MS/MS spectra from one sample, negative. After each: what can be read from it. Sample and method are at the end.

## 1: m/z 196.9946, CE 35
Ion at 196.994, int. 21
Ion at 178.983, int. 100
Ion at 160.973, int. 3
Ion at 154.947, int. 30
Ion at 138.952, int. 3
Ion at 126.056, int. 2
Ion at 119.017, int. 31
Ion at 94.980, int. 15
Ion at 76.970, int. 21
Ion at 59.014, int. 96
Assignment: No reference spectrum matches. Tentative formulas, best first: C5H9O4S2- (87% of fragment height). Top candidate: [M-H]- of C5H10O4S2. Under C5H9O4S2-: assigned ions: 178.983 C5H7O3S2-, 154.947 C2H3O4S2-, 119.017 C4H7O2S-, 94.980 CH3O3S-, 76.970 CHO2S-, 59.014 C2H3O2-. Losses from the precursor: H2O to 178.983, C3H6 to 154.947. Eluted at 408 s.

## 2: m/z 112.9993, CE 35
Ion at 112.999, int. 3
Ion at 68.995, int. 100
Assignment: Ion formula probably C3HN2O3-. A better scan would help confirm this. Some main peaks are unassigned, so the spectrum may be mixed. The spectrum may be mixed. Eluted at 411 s.

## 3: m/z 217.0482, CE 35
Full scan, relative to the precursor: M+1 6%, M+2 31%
Ion at 192.962, int. 5
Ion at 181.071, int. 41 C6H13O6- loss of HCl
Ion at 174.992, int. 27
Ion at 141.858, int. 5
Ion at 101.024, int. 7 C4H5O3-
Ion at 89.024, int. 9 C3H5O3-
Ion at 71.014, int. 14 C3H3O2-
Ion at 68.028, int. 5
Ion at 59.014, int. 100 C2H3O2-
Assignment: [M+Cl]- of C6H14O6; probably Mannitol, OCC(O)C(O)C(O)C(O)CO or a near isomer. Likely class: Organooxygen compounds. Eluted at 412 s.
Possible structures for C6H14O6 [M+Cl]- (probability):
Mannitol, OCC(O)C(O)C(O)C(O)CO (78%)
2-(hydroxymethyl)pentane-1,2,3,4,5-pentol, OCC(O)C(O)C(O)(CO)CO (4%)
none of these (18%)

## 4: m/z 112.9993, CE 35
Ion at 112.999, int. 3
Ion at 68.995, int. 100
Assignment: Ion formula probably C3HN2O3-. A better scan would help confirm this. Some main peaks are unassigned, so the spectrum may be mixed. The spectrum may be mixed. Eluted at 402 s.

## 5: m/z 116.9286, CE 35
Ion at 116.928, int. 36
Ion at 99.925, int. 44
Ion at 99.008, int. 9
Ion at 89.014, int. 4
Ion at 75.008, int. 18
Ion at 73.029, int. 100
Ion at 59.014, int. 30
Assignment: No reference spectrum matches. Formula: undetermined. The spectrum may be mixed. Eluted at 407 s.

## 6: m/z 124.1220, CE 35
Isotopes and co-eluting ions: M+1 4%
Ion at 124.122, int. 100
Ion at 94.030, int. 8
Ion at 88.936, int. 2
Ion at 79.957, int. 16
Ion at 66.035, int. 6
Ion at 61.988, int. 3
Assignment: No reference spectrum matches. Formula: undetermined. Eluted at 401 s.

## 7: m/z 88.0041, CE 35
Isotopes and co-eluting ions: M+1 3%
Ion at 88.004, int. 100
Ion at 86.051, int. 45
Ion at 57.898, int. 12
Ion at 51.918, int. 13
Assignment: Ion formula probably C2H2NO3-. Eluted at 404 s.

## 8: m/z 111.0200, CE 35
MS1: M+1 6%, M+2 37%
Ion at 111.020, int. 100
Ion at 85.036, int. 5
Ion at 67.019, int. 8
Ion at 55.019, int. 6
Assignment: Likely formula C4H4N2O2 ([M-H]-, ion C4H3N2O2-). Eluted at 411 s.

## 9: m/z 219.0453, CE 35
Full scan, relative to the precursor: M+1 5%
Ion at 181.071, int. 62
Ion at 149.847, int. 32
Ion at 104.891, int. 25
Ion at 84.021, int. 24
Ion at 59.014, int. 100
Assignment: [M+Cl]- of C6H14O6; probably Mannitol, OCC(O)C(O)C(O)C(O)CO or a near isomer. The selected precursor is its M+2 isotope peak. Eluted at 409 s.

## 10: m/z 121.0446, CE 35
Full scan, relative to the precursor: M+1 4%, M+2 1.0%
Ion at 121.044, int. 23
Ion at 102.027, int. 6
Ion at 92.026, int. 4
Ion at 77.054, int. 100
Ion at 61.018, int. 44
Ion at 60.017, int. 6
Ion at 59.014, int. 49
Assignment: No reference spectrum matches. Formula: undetermined. Losses from the precursor: CO2 to 77.054. Eluted at 403 s.

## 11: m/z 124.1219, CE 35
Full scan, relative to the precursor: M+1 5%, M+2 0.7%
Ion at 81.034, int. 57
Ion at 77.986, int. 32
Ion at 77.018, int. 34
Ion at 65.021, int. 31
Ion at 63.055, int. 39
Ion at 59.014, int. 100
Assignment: Likely inorganic or metal-containing ion. A better scan would help confirm this. Eluted at 409 s.

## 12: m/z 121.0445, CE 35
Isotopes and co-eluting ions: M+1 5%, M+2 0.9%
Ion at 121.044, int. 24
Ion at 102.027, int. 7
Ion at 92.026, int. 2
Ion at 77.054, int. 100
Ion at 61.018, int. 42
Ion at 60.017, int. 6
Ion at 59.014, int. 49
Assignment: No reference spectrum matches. Formula: undetermined. Losses from the precursor: CO2 to 77.054. Eluted at 408 s.

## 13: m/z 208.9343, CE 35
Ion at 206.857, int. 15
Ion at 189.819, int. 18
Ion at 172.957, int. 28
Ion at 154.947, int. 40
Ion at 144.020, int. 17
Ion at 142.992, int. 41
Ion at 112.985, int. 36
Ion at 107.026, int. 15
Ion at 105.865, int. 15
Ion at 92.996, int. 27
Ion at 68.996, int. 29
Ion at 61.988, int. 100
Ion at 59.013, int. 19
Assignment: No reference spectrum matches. Formula: undetermined. Losses from the precursor: HCl to 172.957. Eluted at 402 s.

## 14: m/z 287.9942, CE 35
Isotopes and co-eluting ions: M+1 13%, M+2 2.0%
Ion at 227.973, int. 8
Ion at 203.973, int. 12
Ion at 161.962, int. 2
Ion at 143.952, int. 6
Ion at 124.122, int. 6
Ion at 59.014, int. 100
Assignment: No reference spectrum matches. Tentative formulas, best first: C8H8N3O5P2- (83% of fragment height). Top candidate: [M-H]- of C8H9N3O5P2. Under C8H8N3O5P2-: peaks explained: 227.973 C6H4N3O3P2-, 203.973 C4H4N3O3P2-, 59.014 C2H3O2-. Eluted at 405 s.

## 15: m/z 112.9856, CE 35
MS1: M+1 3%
Ion at 112.985, int. 3 C2F3O2- precursor
Ion at 68.995, int. 100 CF3- loss of CO2
Assignment: Likely Trifluoroacetic acid, O=C(O)C(F)(F)F (C2HF3O2, [M-H]-). Likely class: Carboxylic acids and derivatives. A better scan would help confirm this. Eluted at 404 s.
Possible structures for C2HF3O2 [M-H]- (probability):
Trifluoroacetic acid, O=C(O)C(F)(F)F (77%)
none of these (23%)

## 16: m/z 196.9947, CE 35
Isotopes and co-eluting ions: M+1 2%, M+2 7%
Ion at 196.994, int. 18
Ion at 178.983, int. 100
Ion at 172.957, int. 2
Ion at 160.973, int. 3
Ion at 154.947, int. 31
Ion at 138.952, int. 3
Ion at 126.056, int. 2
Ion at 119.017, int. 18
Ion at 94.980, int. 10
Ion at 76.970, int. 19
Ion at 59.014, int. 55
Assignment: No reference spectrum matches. Tentative formulas, best first: C5H9O4S2- (81% of fragment height). Top candidate: [M-H]- of C5H10O4S2. Under C5H9O4S2-: fragment formulas: 178.983 C5H7O3S2-, 154.947 C2H3O4S2-, 119.017 C4H7O2S-, 94.980 CH3O3S-, 76.970 CHO2S-, 59.014 C2H3O2-. Losses from the precursor: H2O to 178.983, C3H6 to 154.947. Eluted at 403 s.

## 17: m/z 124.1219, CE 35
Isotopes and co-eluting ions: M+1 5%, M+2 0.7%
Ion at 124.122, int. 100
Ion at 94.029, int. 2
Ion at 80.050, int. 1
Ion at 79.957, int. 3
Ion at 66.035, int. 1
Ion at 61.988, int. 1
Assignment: Likely inorganic or metal-containing ion. A better scan would help confirm this. Eluted at 406 s.

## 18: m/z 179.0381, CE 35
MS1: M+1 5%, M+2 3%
Ion at 96.969, int. 4
Ion at 78.959, int. 3
Ion at 59.014, int. 100 C2H3O2-
Assignment: Ion formula probably C6H11O4S-. Eluted at 402 s.

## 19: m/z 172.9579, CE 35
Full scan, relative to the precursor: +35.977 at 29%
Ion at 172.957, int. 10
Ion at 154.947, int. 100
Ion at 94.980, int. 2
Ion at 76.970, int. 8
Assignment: Likely inorganic or metal-containing ion. Eluted at 407 s.

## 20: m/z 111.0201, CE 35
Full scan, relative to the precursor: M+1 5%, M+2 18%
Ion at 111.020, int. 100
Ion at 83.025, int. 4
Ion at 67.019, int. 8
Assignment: Likely formula C4H4N2O2 ([M-H]-, ion C4H3N2O2-). Eluted at 405 s.

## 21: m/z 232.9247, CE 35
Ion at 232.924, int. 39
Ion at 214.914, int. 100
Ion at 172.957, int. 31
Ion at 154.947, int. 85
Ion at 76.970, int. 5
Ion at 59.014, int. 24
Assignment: Likely inorganic or metal-containing ion. Eluted at 404 s.

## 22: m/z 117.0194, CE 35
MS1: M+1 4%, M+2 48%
Ion at 117.019, int. 12 C4H5O4- precursor
Ion at 99.925, int. 60
Ion at 99.008, int. 6 C4H3O3- loss of H2O
Ion at 75.008, int. 23 C2H3O3- loss of C2H2O
Ion at 73.029, int. 100 C3H5O2- loss of CO2
Ion at 71.050, int. 3
Ion at 59.013, int. 35 C2H3O2- loss of C2H2O2
Ion at 55.019, int. 2
Assignment: [M-H]- of C4H6O4; best candidate, uncertain: Succinic acid, O=C(O)CCC(=O)O. Eluted at 403 s.
Possible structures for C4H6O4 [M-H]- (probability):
Succinic acid, O=C(O)CCC(=O)O (63%)
none of these (37%)

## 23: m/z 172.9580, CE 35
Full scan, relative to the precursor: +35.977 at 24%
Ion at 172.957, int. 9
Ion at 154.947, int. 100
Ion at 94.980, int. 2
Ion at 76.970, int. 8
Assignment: Likely inorganic or metal-containing ion. Eluted at 403 s.

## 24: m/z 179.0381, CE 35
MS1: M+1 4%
Ion at 96.969, int. 4
Ion at 78.959, int. 4
Ion at 59.014, int. 100 C2H3O2-
Assignment: Ion formula probably C6H11O4S-. Eluted at 409 s.

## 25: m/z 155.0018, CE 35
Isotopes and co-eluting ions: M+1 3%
Ion at 76.970, int. 2
Ion at 59.014, int. 100 C2H3O2- loss of CH4O3S
Assignment: Ion formula probably C3H7O5S-. A better scan would help confirm this. Eluted at 404 s.

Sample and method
Source: Homo sapiens
Instrument: Thermo Orbitrap Fusion Lumos Tribrid
Sample: method: HILIC negative mode; clinical group: leukemia; material: pre-infusion CD19 CAR-T cells; outcome: Short term responders; sample source: CAR-T cells
Title: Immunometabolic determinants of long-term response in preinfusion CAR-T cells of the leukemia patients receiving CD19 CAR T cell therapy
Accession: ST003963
